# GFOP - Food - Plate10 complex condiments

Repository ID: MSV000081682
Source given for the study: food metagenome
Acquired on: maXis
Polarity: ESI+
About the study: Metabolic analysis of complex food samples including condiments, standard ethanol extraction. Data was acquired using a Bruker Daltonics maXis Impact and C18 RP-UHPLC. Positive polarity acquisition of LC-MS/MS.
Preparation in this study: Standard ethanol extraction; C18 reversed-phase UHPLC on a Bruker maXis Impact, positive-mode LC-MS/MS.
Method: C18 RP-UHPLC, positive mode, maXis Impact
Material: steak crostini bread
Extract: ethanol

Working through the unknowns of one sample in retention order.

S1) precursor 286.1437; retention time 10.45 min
strong (>30%): 135.0437 [C8H7O2+] 201.0544 [C12H9O3+ loss of C5H11N]
medium (5-30%): 112.0772 115.0541 [C9H7+] 143.0484 [C10H7O+] 159.0446 [C10H7O2+] 171.0424 173.0607 202.0585 210.8844 228.8938 286.1447 [precursor]
weak (<5%): 138.0902 [C8H12NO+] 233.8994
Composition C17H20NO3+; not identified further. This scan alone may not settle the call.

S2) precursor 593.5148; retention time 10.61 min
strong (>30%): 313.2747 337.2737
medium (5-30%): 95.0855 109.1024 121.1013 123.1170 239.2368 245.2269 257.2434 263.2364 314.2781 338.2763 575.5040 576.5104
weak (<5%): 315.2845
Composition C37H69O5+; not identified further.

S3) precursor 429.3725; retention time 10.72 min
strong (>30%): 165.0906 [C10H13O2+]
medium (5-30%): 149.0966 [C10H13O+] 163.1117 [C11H15O+] 164.0831 [C10H12O2+•] 166.0957 175.1105 [C12H15O+] 177.0905 [C11H13O2+] 191.1056 [C12H15O2+] 205.1215 [C13H17O2+] 219.1382 [C14H19O2+] 429.3734 [precursor]
weak (<5%): 95.0854 [C7H11+] 187.1156
Ion C29H49O2+, likely [M+H]+ of C29H48O2; structure open.
Chance of each structure for C29H48O2 [M+H]+: 30% C=C(C)CCCC(C)CCCC(C)CCCC1(C)CCc2c(C)c(O)c(C)c(C)c2O1 | 3% C=C(C)C(CCC(C)CCCC(C)C)CCC1(C)CCc2c(C)c(O)c(C)c(C)c2O1 | 67% other

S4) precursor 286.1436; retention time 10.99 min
strong (>30%): 135.0437 [C8H7O2+] 201.0545 [C12H9O3+ loss of C5H11N]
medium (5-30%): 115.0536 [C9H7+] 143.0487 [C10H7O+] 159.0441 [C10H7O2+] 171.0421 173.0597 [C11H9O2+] 202.0557 210.8838 228.8933 238.8786 251.9106 286.1433 [precursor]
weak (<5%): 136.0470 151.0964 172.0486 192.8698 233.8980
Composition C17H20NO3+; not identified further. This scan alone may not settle the call.

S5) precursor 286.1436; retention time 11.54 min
strong (>30%): 135.0440 [C8H7O2+] 201.0550 [C12H9O3+ loss of C5H11N]
medium (5-30%): 115.0543 [C9H7+] 115.9630 116.9715 117.9588 143.0491 [C10H7O+] 151.0988 171.0453 173.0568 192.8718 202.0587 210.8822 215.8925 220.8693 228.8948 229.8918 233.9009 235.8962 238.8772 246.9025 286.1408 [precursor]
weak (<5%): 118.9670 135.9702 159.0392 230.8933 251.9144 258.8846
Composition C17H20NO3+; not identified further. This scan alone may not settle the call.

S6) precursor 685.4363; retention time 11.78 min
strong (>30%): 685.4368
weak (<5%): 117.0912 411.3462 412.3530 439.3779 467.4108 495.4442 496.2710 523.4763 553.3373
Ion formula probably C42H63NaO4P+. This ion alone may not settle the call.

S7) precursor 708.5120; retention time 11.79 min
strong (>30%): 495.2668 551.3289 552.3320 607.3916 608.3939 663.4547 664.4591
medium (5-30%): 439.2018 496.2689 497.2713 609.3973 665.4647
Neutral losses: C2H7N to 663.4547. Ranked ion formulas (unconfirmed): C44H71NO4P+ (64% of fragment height). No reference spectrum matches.

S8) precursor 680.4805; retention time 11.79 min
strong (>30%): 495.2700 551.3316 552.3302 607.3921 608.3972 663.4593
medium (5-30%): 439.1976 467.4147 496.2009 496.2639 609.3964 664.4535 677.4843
Ion formula probably C42H67NO4P+. This scan alone may not settle the call.
